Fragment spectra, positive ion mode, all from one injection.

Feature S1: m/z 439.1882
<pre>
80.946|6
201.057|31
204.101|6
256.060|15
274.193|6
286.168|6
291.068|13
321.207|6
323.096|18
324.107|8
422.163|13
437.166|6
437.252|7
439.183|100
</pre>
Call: Mass differences fit NH3 to 422.163. tR 2.8 min.

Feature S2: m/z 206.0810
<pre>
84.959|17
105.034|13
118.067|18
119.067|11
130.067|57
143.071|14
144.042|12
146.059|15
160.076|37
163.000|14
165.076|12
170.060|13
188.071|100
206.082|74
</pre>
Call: The ion is C11H12NO3+. This scan alone may not settle the call. tR 2.6 min.

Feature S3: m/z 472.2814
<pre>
137.061|3
205.133|4 "C12H17N2O+"
206.118|18 "C12H16NO2+"
236.130|18 "C13H18NO3+"
237.128|3 "C17H17O+"
276.208|3 "C16H26N3O+ (C10H12O4 lost)"
277.198|6
294.221|4 "C21H28N+ (C5H10N2O5 lost)"
306.221|3 "C22H28N+ (C4H10N2O5 lost)"
307.207|5 "C22H27O+ (C4H11N3O4 lost)"
324.228|3 "C17H30N3O3+ (C9H8O2 lost)"
455.260|3
456.257|2
472.281|100 "C26H38N3O5+ (precursor)"
</pre>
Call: Likely formula C26H37N3O5 ([M+H]+, ion C26H38N3O5+). Likely class: Phenols. This scan alone may not settle the call. tR 2.6 min.

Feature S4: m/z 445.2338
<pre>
122.032|2
137.060|27 "C8H9O2+"
138.064|5
179.070|3
249.160|2 "C14H21N2O2+ (C10H12O4 lost)"
250.146|37 "C14H20NO3+ (C10H13NO3 lost)"
251.144|7 "C18H19O+ (C6H14N2O5 lost)"
267.170|36 "C14H23N2O3+ (C10H10O3 lost)"
268.175|5
303.169|2 "C17H23N2O3+ (C7H10O3 lost)"
327.067|1
438.714|1
443.340|2
445.234|100 "C24H33N2O6+ (precursor)"
</pre>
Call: [M+H]+ of C24H32N2O6; best candidate, uncertain: JBIR-94, COc1cc(CCC(=O)NCCCCNC(=O)CCc2ccc(O)c(OC)c2)ccc1O. tR 3.1 min.
Candidates for C24H32N2O6 [M+H]+, with the chance of each: JBIR-94, COc1cc(CCC(=O)NCCCCNC(=O)CCc2ccc(O)c(OC)c2)ccc1O 65% | none of these 35%

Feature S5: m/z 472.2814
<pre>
137.058|5 "C6H7N3O+•"
205.134|4 "C12H17N2O+"
206.118|14 "C12H16NO2+"
236.129|14 "C13H18NO3+"
237.133|3
276.210|3 "C18H28O2+•"
277.190|3 "C16H25N2O2+ (C10H13NO3 lost)"
294.218|2 "C16H28N3O2+ (C10H10O3 lost)"
306.215|2
307.199|3
325.231|1
455.252|2 "C26H35N2O5+ (NH3 lost)"
456.266|2 "C26H36N2O5+•"
472.281|100 "C26H38N3O5+ (precursor)"
</pre>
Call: Ion formula probably C26H38N3O5+. tR 2.6 min.
Candidates for C26H37N3O5 [M+H]+, with the chance of each: COc1cc(CCC(=O)NCCCN(CCCCN)C(=O)CCc2ccc(O)cc2)ccc1O (in silico) 7% | COc1cc(CCC(=O)NCCCCNCCCNC(=O)CCc2ccc(O)cc2)ccc1O (in silico) 3% | none of these 90%

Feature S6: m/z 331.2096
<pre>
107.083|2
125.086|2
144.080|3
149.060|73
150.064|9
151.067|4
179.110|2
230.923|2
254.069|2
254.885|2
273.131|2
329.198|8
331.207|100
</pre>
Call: Unassigned. tR 3.1 min.

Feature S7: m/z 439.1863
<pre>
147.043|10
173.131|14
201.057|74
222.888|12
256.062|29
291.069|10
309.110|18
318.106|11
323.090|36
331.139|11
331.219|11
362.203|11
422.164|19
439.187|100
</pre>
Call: Ion formula probably C24H27N2O6+. This scan alone may not settle the call. tR 2.7 min.

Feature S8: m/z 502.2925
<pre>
137.060|20 "C8H9O2+"
141.149|10
211.130|8 "C7H19N2O5+"
229.156|9 "C11H21N2O3+"
230.929|8
235.139|8
236.130|91 "C13H18NO3+"
271.222|7
306.211|10 "C21H26N2+•"
307.204|18 "C20H25N3+•"
337.107|7
443.213|9
500.327|8
502.289|100 "C27H40N3O6+ (precursor)"
</pre>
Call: Ion formula probably C27H40N3O6+. This scan alone may not settle the call. tR 2.7 min.

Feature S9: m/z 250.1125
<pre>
134.045|6
165.021|2
182.050|67 "C6H8N5S+ (C5H8 lost)"
183.052|8
184.044|2
194.052|10
250.112|100 "C11H16N5S+ (precursor)"
</pre>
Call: [M+H]+ of C11H15N5S; best candidate, uncertain: N-(3-methylbut-2-enyl)-2-methylsulfanyl-7H-purin-6-amine, CSc1nc(NCC=C(C)C)c2[nH]cnc2n1. This scan alone may not settle the call. tR 3.9 min.
Candidates for C11H15N5S [M+H]+, with the chance of each: N-(3-methylbut-2-enyl)-2-methylsulfanyl-7H-purin-6-amine, CSc1nc(NCC=C(C)C)c2[nH]cnc2n1 53% | none of these 47%

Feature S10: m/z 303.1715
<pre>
115.098|7
118.003|6
120.079|15
121.089|6
124.074|20
125.075|9
171.100|6
180.103|100 "C10H14NO2+ (C7H9NO lost)"
181.078|7
212.952|6
261.069|9
265.704|6
292.209|6
303.171|13 "C17H23N2O3+ (precursor)"
</pre>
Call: Likely formula C17H22N2O3 ([M+H]+, ion C17H23N2O3+). tR 2.6 min.

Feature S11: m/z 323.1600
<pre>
124.076|22 "C7H10NO+ (C9H13NO4 lost)"
136.080|9
137.071|8 "C7H9N2O+ (C9H14O4 lost)"
157.131|6
164.070|28 "C9H10NO2+ (C7H13NO3 lost)"
173.099|9
181.130|6
182.082|100 "C9H12NO3+ (C7H11NO2 lost)"
187.050|7
219.015|6
226.152|6
264.037|6
299.033|6
305.138|7
</pre>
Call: Ion formula probably C16H23N2O5+. This scan alone may not settle the call. tR 2.6 min.

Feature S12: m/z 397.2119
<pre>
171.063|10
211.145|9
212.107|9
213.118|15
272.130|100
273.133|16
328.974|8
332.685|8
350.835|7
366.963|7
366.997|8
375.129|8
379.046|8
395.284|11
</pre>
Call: The ion is C23H29N2O4+. This scan alone may not settle the call. tR 3.8 min.

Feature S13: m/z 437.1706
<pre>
278.335|6
279.066|7 "C17H11O4+ (C7H14N2O2 lost)"
306.052|8 "C18H10O5+•"
347.159|6
349.073|18 "C20H13O6+ (C4H12N2 lost)"
363.008|7
364.211|6
366.101|7
378.099|56 "C21H16NO6+ (C3H9N lost)"
379.099|18
393.230|7
420.144|40 "C24H22NO6+ (NH3 lost)"
421.142|13 "C23H21N2O6+ (CH4 lost)"
437.171|100 "C24H25N2O6+ (precursor)"
</pre>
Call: Ion formula probably C24H25N2O6+. tR 3.2 min.

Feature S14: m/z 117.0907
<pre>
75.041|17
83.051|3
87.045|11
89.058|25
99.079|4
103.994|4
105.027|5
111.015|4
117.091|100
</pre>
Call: The ion is C6H13O2+. This scan alone may not settle the call. tR 3.2 min.

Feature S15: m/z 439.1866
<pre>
129.136|12
130.063|11
141.094|11
201.056|75 "C12H9O3+"
202.062|15
256.061|61 "C14H10NO4+ (C10H17NO2 lost)"
298.120|15 "C18H18O4+•"
323.091|45 "C19H15O5+ (C5H12N2O lost)"
324.103|17 "C22H14NO2+ (C2H13NO4 lost)"
399.076|13
420.073|11
422.168|17
437.218|12
439.187|100 "C24H27N2O6+ (precursor)"
</pre>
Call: Ion formula probably C24H27N2O6+. This scan alone may not settle the call. tR 2.7 min.

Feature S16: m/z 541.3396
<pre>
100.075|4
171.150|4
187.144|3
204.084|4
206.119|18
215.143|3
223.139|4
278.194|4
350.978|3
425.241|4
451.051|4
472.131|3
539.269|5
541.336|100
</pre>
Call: Ion formula probably C30H45N4O5+. This scan alone may not settle the call. tR 2.7 min.

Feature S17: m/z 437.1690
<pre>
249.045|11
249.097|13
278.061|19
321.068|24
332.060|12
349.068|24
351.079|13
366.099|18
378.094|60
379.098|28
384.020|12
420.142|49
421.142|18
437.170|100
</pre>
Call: Ion formula probably C24H25N2O6+. This scan alone may not settle the call. tR 3.2 min.

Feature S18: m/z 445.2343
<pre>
122.039|7
122.982|6
137.059|56 "C8H9O2+"
138.064|10
179.068|11
180.077|6
180.103|10 "C10H14NO2+"
250.144|74 "C14H20NO3+ (C10H13NO3 lost)"
251.151|11 "C14H21NO3+•"
267.171|66 "C14H23N2O3+ (C10H10O3 lost)"
268.174|10
302.145|5
303.168|7
445.233|100 "C24H33N2O6+ (precursor)"
</pre>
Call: [M+H]+ of C24H32N2O6; best candidate, uncertain: JBIR-94, COc1cc(CCC(=O)NCCCCNC(=O)CCc2ccc(O)c(OC)c2)ccc1O. Likely class: Phenols. tR 3.1 min.
Candidates for C24H32N2O6 [M+H]+, with the chance of each: JBIR-94, COc1cc(CCC(=O)NCCCCNC(=O)CCc2ccc(O)c(OC)c2)ccc1O 58% | COc1ccc(CCC(=O)NCCCCNC(=O)CCc2ccc(OC)c(O)c2)cc1O (in silico) 3% | none of these 39%

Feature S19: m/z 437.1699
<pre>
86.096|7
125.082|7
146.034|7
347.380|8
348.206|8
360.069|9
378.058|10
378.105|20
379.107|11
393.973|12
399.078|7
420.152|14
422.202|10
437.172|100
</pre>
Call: Ion formula probably C24H25N2O6+. This scan alone may not settle the call. tR 3.2 min.

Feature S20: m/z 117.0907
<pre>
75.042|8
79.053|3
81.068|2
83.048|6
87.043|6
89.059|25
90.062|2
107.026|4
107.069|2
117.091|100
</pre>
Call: The ion is C6H13O2+. This scan alone may not settle the call. tR 3.3 min.

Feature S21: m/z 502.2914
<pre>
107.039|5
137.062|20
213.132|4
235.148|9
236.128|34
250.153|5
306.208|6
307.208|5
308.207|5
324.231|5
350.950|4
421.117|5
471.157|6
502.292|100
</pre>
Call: Ion formula probably C27H40N3O6+. This scan alone may not settle the call. tR 2.7 min.

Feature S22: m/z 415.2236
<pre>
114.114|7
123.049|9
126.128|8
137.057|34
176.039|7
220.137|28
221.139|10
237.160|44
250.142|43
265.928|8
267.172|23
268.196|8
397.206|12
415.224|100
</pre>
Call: Ion formula probably C23H31N2O5+. This scan alone may not settle the call. tR 3.1 min.

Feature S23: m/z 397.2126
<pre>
85.028|4 "C4H5O2+"
196.066|3
199.100|5
211.097|4 "C11H15O4+ (C12H14N2 lost)"
228.934|5
257.107|5
272.089|6
272.128|100 "C16H18NO3+ (C7H11NO lost)"
273.136|10 "C16H19NO3+•"
274.130|8
330.949|4
367.004|8
391.900|3
395.223|4
</pre>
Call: Likely formula C23H28N2O4 ([M+H]+, ion C23H29N2O4+). tR 3.8 min.

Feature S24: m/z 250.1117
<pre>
83.085|3 "C6H11+ (C5H5N5S lost)"
134.046|6 "C5H4N5+ (C6H12S lost)"
138.067|3
140.034|2
165.032|2
167.022|2
175.040|3
182.016|3
182.049|52 "C6H8N5S+ (C5H8 lost)"
183.052|5
184.045|3
194.050|10 "C7H8N5S+ (C4H8 lost)"
222.814|3
250.112|100 "C11H16N5S+ (precursor)"
</pre>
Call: Likely formula C11H15N5S ([M+H]+, ion C11H16N5S+). This scan alone may not settle the call. tR 3.9 min.
Candidates for C11H15N5S [M+H]+, with the chance of each: N-(3-methylbut-2-enyl)-2-methylsulfanyl-7H-purin-6-amine, CSc1nc(NCC=C(C)C)c2[nH]cnc2n1 10% | 2-cyclopentylsulfanyl-9-methylpurin-6-amine, Cn1cnc2c(N)nc(SC3CCCC3)nc21 3% | none of these 87%

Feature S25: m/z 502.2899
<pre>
112.114|5
137.058|11 "C6H7N3O+•"
143.058|3
162.057|3
179.071|5 "C10H11O3+"
220.118|3 "C9H18NO5+"
235.143|7 "C13H19N2O2+"
236.129|31 "C13H18NO3+"
237.132|9
250.143|5 "C14H20NO3+"
289.033|3
324.231|4
485.258|4
502.292|100 "C27H40N3O6+ (precursor)"
</pre>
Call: Ion formula probably C27H40N3O6+. This scan alone may not settle the call. tR 2.7 min.

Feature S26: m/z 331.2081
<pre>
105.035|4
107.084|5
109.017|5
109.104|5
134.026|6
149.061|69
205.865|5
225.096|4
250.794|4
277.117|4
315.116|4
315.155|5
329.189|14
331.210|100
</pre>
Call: Not annotated. tR 3.1 min.

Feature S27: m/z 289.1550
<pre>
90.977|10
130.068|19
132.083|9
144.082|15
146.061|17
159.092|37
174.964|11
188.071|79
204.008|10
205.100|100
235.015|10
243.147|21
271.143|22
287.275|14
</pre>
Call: Likely formula C16H20N2O3 ([M+H]+, ion C16H21N2O3+). tR 3.8 min.

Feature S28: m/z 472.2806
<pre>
137.059|9 "C8H9O2+"
179.069|2 "C8H9N3O2+•"
205.133|3
206.119|14 "C12H16NO2+"
207.122|2
235.149|2 "C18H19+"
236.129|13 "C13H18NO3+"
237.133|2
276.208|2 "C16H26N3O+ (C10H12O4 lost)"
277.196|2 "C21H25+ (C5H13N3O5 lost)"
307.202|3 "C17H27N2O3+ (C9H11NO2 lost)"
324.232|2 "C22H30NO+ (C4H8N2O4 lost)"
455.254|3 "C26H35N2O5+ (NH3 lost)"
472.281|100 "C26H38N3O5+ (precursor)"
</pre>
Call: Ion formula probably C26H38N3O5+. tR 2.7 min.
Candidates for C26H37N3O5 [M+H]+, with the chance of each: COc1cc(CCC(=O)NCCCN(CCCCN)C(=O)CCc2ccc(O)cc2)ccc1O (in silico) 7% | COc1cc(CCC(=O)NCCCCNCCCNC(=O)CCc2ccc(O)cc2)ccc1O (in silico) 3% | none of these 90%

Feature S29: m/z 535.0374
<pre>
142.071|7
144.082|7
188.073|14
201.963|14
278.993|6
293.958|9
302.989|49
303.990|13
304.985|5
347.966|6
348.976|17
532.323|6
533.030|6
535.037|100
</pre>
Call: Tentative formulas, best first: C14H21N2O16P2+ (80% of fragment height). By mass alone: 144.082 C10H10N+. tR 3.7 min.

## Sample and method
Species: Homo sapiens
Mass spectrometer: impact
Extract: ethanol-water (9:1)
Time: day 0
Material: feces
Clinical group: healthy
Method: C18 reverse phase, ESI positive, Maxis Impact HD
Data set: Malawi Legume Study
Tags: Stool, metabolomics
MassIVE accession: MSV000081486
